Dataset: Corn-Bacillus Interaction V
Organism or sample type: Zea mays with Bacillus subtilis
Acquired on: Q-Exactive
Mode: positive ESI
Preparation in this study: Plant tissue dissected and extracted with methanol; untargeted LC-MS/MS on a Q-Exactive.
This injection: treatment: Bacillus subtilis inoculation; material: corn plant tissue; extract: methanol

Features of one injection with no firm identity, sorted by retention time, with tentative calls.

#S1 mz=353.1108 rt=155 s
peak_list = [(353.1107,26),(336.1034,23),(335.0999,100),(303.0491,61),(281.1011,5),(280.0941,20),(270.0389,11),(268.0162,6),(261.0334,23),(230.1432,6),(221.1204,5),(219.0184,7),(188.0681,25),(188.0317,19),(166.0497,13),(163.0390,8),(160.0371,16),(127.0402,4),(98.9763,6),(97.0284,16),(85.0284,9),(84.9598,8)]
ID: Candidate ion formulas, none certain: C17H16F3N2O3+ (72% of fragment height); C17H18N2NaO5+ (72% of fragment height). The first would be C17H15F3N2O3 as [M+H]+. If C17H16F3N2O3+: peaks explained: 335.0999 C17H14F3N2O2+, 280.0941 C15H13F3NO+, 188.0681 C9H9F3N+, 188.0317 C8H5F3NO+, 166.0497 C8H8NO3+, 163.0390 C9H7O3+, 160.0371 C7H5F3N+, 97.0284 C5H5O2+, 85.0284 C4H5O2+. Mass differences fit H2O to 335.0999.

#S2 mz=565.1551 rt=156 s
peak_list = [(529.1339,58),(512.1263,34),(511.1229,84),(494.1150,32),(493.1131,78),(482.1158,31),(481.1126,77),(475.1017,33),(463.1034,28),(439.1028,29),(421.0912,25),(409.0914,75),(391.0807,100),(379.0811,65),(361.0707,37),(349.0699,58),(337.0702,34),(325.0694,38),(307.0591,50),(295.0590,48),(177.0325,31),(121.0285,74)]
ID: The ion is C26H29O14+. (p = 1.00).
Peak assignments: 121.0285 C7H5O2+ | 295.0590 C17H11O5+ | 307.0591 C18H11O5+ | 325.0694 C18H13O6+ | 337.0702 C19H13O6+ | 421.0912 C23H17O8+ | 439.1028 C23H19O9+ | 463.1034 C25H19O9+ | 475.1017 C26H19O9+ (loss of H10O5) | 481.1126 C25H21O10+ (loss of CH8O4) | 493.1131 C26H21O10+ (loss of H8O4) | 511.1229 C26H23O11+ (loss of 3 H2O) | 529.1339 C26H25O12+ (loss of 2 H2O)

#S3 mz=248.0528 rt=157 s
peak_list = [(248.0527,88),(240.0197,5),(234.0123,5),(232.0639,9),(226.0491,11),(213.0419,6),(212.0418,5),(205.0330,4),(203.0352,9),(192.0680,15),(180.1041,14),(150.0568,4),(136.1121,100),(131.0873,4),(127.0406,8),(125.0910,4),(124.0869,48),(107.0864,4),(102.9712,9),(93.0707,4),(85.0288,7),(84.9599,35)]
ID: The ion is C10H11NNaO5+. This ion alone may not settle the call. Some main peaks are unassigned, so the spectrum may be mixed.

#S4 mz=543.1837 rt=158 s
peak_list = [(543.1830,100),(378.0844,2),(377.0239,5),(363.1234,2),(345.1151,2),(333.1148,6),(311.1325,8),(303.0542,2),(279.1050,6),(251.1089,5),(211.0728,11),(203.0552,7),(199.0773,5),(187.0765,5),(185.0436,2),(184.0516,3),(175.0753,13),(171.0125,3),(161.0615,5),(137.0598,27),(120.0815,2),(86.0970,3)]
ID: [M+Na]+ of C26H32O11; a weak lead is COc1cc(C2Oc3c(OC)cc(C=CCOC4OC(CO)C(O)C(O)C4O)cc3C2CO)ccc1O or something close to it. Class: 2-arylbenzofuran flavonoids. (p = 0.52).
Ranked candidates for C26H32O11 [M+Na]+: COc1cc(C2Oc3c(OC)cc(C=CCOC4OC(CO)C(O)C(O)C4O)cc3C2CO)ccc1O, p=0.35 | Dehydrodiconiferyl alcohol 4-O-beta-D-glucopyranoside, COc1cc(C2Oc3c(OC)cc(C=CCO)cc3C2CO)ccc1OC1OC(CO)C(O)C(O)C1O, p=0.08 | other, p=0.57
Peak assignments: 137.0598 C8H9O2+ | 171.0125 C3H7O8+ | 175.0753 C11H11O2+ | 185.0436 C8H9O5+ | 203.0552 C8H11O6+ | 211.0728 C12H12NaO2+ | 279.1050 C9H20NaO8+ | 311.1325 C12H23O9+ | 333.1148 C12H22NaO9+ | 345.1151 C13H22NaO9+ | 543.1830 C26H32NaO11+ precursor

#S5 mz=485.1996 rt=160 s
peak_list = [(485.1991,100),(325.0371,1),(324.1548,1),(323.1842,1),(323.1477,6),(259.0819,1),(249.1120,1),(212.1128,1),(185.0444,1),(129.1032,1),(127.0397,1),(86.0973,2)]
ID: Mass differences fit C6H10O5 to 323.1477. By mass alone: 127.0397 C6H7O3+.

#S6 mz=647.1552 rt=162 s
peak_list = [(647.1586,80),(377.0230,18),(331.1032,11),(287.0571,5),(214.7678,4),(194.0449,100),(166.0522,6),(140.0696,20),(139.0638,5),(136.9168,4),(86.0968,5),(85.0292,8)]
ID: Ion formula probably C28H32NaO16+. A better scan would help confirm this.

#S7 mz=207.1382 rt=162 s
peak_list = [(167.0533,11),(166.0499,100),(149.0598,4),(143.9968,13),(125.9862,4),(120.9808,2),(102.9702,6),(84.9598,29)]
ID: The ion is C13H19O2+. A better scan would help confirm this. Some main peaks are unassigned, so the spectrum may be mixed.

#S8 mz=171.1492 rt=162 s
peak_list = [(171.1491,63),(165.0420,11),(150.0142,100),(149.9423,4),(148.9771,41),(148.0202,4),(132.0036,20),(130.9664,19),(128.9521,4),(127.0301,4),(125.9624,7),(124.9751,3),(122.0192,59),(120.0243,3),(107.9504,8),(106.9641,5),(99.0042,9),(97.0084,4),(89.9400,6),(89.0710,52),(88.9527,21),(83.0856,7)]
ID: Ion formula probably C9H19N2O+. May be an in-source fragment. Some main peaks are unassigned, so the spectrum may be mixed.

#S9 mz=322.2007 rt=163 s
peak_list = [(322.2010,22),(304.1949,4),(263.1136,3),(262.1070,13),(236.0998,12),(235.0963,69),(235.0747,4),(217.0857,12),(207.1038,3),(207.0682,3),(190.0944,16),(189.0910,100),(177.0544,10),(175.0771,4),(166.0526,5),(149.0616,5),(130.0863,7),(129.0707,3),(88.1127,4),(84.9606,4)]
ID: Ion formula probably C18H28NO4+. (p = 0.58).
Peak assignments: 88.1127 C5H14N+ | 130.0863 C6H12NO2+ | 177.0544 C10H9O3+ | 189.0910 C12H13O2+ | 235.0963 C13H15O4+ (loss of C5H13N) | 322.2010 C18H28NO4+ precursor

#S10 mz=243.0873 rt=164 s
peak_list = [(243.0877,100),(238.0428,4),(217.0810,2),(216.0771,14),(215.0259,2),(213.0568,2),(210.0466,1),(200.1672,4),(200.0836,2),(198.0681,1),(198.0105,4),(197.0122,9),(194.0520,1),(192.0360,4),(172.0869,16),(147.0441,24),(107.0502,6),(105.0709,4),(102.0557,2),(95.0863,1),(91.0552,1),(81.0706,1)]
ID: [M+H]+ of C12H10N4O2; a weak lead is lumichrome, Cc1cc2nc3[nH]c(=O)[nH]c(=O)c3nc2cc1C or something close to it. (p = 0.67).
Ranked candidates for C12H10N4O2 [M+H]+: lumichrome, Cc1cc2nc3[nH]c(=O)[nH]c(=O)c3nc2cc1C, p=0.25 | other, p=0.75
Peak assignments: 91.0552 C7H7+ | 105.0709 C8H9+ | 147.0441 C9H7O2+ (loss of C3H4N4) | 172.0869 C10H10N3+ (loss of C2HNO2) | 216.0771 C11H10N3O2+ (loss of HCN) | 243.0877 C12H11N4O2+ precursor

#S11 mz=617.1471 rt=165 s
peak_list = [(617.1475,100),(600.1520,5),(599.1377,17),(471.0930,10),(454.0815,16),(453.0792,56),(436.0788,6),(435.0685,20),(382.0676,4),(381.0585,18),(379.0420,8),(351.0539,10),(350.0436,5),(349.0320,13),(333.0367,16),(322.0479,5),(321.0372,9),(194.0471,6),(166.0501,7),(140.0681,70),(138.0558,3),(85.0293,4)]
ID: The ion is C27H30NaO15+. (p = 0.96).
Peak assignments: 85.0293 C4H5O2+ | 321.0372 C16H10NaO6+ | 333.0367 C17H10NaO6+ | 349.0320 C17H10NaO7+ | 351.0539 C10H16NaO12+ | 379.0420 C18H12NaO8+ | 381.0585 C18H14NaO8+ | 435.0685 C21H16NaO9+ | 453.0792 C21H18NaO10+ | 471.0930 C23H19O11+ | 599.1377 C27H28NaO14+ (loss of H2O) | 617.1475 C27H30NaO15+ precursor

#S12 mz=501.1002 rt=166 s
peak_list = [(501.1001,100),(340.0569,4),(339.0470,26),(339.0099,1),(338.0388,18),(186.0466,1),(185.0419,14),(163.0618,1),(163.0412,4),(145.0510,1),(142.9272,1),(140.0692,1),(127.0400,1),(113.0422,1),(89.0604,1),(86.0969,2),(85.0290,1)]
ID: Likely Isorhamnetin-3-O-glucoside, COc1cc(-c2oc3cc(O)cc(O)c3c(=O)c2OC2OC(CO)C(O)C(O)C2O)ccc1O or a close isomer (C22H22O12, [M+Na]+). Class: Flavonoids. (p = 0.86).
Ranked candidates for C22H22O12 [M+Na]+: Rhamnetin 3-galactoside, COc1cc(O)c2c(=O)c(OC3OC(CO)C(O)C(O)C3O)c(-c3ccc(O)c(O)c3)oc2c1, p=0.22 | Isorhamnetin-3-O-glucoside, COc1cc(-c2oc3cc(O)cc(O)c3c(=O)c2OC2OC(CO)C(O)C(O)C2O)ccc1O, p=0.20 | other, p=0.58
Peak assignments: 85.0290 C4H5O2+ | 185.0419 C6H10NaO5+ | 338.0388 C16H11NaO7+• | 339.0099 C15H8NaO8+ | 339.0470 C16H12NaO7+ | 501.1001 C22H22NaO12+ precursor

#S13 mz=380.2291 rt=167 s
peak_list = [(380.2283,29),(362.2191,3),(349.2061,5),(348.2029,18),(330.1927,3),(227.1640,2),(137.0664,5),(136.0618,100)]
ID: Candidate ion formulas, none certain: C18H30N5O4+ (89% of fragment height). The first would be C18H29N5O4 as [M+H]+. If C18H30N5O4+: fragment formulas: 348.2029 C17H26N5O3+, 136.0618 C5H6N5+. Mass differences fit CH4O to 348.2029.

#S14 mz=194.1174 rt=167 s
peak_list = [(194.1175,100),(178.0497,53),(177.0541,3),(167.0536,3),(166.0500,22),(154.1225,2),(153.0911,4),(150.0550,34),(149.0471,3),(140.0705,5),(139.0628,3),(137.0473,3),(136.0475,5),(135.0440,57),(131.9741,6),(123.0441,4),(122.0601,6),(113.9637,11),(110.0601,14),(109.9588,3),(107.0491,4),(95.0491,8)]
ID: Ion C11H16NO2+, likely [M+H]+ of C11H15NO2; structure open. (p = 0.71).
Peak assignments: 95.0491 C6H7O+ (loss of C5H9NO) | 107.0491 C7H7O+ (loss of C4H9NO) | 110.0601 C6H8NO+ (loss of C5H8O) | 122.0601 C7H8NO+ (loss of C4H8O) | 123.0441 C7H7O2+ (loss of C4H9N) | 135.0440 C8H7O2+ (loss of C3H9N) | 140.0705 C7H10NO2+ (loss of C4H6) | 150.0550 C8H8NO2+ (loss of C3H8) | 153.0911 C9H13O2+ (loss of C2H3N) | 194.1175 C11H16NO2+ precursor

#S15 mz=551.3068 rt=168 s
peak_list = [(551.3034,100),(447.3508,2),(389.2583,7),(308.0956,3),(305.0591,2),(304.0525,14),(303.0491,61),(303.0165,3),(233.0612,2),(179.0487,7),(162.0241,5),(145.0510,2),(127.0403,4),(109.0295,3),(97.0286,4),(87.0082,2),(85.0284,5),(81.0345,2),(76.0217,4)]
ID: Ion formula probably C24H48NaO12+. This ion alone may not settle the call.

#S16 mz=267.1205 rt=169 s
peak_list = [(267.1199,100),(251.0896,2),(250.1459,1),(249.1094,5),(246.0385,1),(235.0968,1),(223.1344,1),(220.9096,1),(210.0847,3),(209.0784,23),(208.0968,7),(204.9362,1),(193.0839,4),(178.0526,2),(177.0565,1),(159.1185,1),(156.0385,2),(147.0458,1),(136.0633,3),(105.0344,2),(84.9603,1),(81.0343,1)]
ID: Ion C12H20NaO5+, likely [M+Na]+ of C12H20O5; structure open. A better scan would help confirm this. (p = 0.86).
Peak assignments: 105.0344 C7H5O+ | 193.0839 C9H14NaO3+ (loss of C3H6O2) | 209.0784 C9H14NaO4+ (loss of C3H6O) | 249.1094 C12H18NaO4+ (loss of H2O) | 251.0896 C11H16NaO5+ (loss of CH4) | 267.1199 C12H20NaO5+ precursor

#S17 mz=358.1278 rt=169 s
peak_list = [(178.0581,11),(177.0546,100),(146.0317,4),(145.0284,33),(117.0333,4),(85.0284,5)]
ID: Ion formula probably C19H20NO6+. (p = 0.83).
Peak assignments: 85.0284 C4H5O2+ | 145.0284 C9H5O2+ | 177.0546 C10H9O3+

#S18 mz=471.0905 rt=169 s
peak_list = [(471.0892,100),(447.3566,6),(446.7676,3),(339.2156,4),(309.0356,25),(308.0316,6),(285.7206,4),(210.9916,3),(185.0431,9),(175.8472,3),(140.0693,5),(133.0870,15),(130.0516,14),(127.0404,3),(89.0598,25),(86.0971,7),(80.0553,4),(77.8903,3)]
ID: By mass alone: 89.0598 C4H9O2+, 86.0971 C5H12N+.

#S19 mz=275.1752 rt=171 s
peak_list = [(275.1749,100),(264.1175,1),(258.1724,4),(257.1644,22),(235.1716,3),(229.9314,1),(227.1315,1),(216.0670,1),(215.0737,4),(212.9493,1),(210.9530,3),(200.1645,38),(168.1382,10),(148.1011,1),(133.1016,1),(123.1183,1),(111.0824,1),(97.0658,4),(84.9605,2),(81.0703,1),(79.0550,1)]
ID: The ion is C16H23N2O2+.

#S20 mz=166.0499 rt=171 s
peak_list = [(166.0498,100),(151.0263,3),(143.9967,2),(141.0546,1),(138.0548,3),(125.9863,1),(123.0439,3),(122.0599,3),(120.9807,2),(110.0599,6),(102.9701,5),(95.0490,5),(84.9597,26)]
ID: Probably not a sample metabolite as such: calcium adduct ion, CaC2H12N3O3+. (p = 0.59)

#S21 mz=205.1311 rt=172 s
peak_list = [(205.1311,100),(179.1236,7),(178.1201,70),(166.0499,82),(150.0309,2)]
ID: Ion formula probably C10H18N2NaO+.

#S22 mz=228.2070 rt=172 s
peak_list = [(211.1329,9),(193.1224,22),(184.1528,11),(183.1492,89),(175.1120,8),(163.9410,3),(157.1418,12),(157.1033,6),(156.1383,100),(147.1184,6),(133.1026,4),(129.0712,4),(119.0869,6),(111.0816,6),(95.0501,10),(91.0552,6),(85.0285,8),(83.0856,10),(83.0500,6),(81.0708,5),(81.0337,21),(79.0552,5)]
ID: Ion formula probably C12H26N3O+. A better scan would help confirm this. (p = 0.84).
Peak assignments: 79.0552 C6H7+ | 81.0337 C5H5O+ | 81.0708 C6H9+ | 83.0500 C5H7O+ | 83.0856 C6H11+ | 91.0552 C7H7+ | 156.1383 C9H18NO+ (loss of C3H8N2) | 183.1492 C10H19N2O+ (loss of C2H7N)
